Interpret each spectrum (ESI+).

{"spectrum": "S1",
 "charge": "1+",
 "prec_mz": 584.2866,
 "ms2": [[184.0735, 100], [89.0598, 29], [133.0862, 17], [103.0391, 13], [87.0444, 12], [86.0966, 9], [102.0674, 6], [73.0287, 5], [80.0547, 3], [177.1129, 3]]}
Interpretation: Small ions: 133.0862 C6H13O3+, 103.0391 C4H7O3+, 89.0598 C4H9O2+, 87.0444 C4H7O2+, 86.0966 C5H12N+. Ranked ion formulas (unconfirmed): C32H42NO9+, score 0.38; C27H47NNaO9S+, score 0.15. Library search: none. Eluted at 197 s.

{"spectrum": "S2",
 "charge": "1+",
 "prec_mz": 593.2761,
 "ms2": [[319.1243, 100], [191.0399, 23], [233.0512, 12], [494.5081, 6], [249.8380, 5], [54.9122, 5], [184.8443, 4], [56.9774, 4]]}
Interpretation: No confident formula. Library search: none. Eluted at 68 s.

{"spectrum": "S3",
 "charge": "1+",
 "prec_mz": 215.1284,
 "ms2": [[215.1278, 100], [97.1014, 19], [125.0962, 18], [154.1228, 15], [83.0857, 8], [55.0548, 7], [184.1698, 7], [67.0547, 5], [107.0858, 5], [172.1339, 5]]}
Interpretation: Tentative composition C11H19O4+. Eluted at 182 s.
Candidates, with the chance of each: Ethylene azelate, O=C1CCCCCCCC(=O)OCCO1 as [M+H]+ (9%); 9-(2-hydroxyethoxy)-9-oxononanoic acid, O=C(O)CCCCCCCC(=O)OCCO as [M+H-H2O]+ (in silico) (5%); not listed (86%)
Peak formulas, by exact mass: 55.0548 = C4H7+; 67.0547 = C5H7+; 83.0857 = C6H11+; 97.1014 = C7H13+; 107.0858 = C8H11+; 125.0962 = C8H13O+; 215.1278 = C11H19O4+ precursor

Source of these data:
Organism: Homo sapiens
Instrument: Q Exactive
Preparation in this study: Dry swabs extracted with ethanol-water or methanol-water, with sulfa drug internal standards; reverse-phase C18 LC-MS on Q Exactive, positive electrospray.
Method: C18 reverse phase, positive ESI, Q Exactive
Material: skin swab
Treatment: bacteriophage therapy with antibiotics
Clinical group: Staphylococcus aureus device infection
Time: day 9
Extract: ethanol-water (1:1)
Title: Bacteriophage
MassIVE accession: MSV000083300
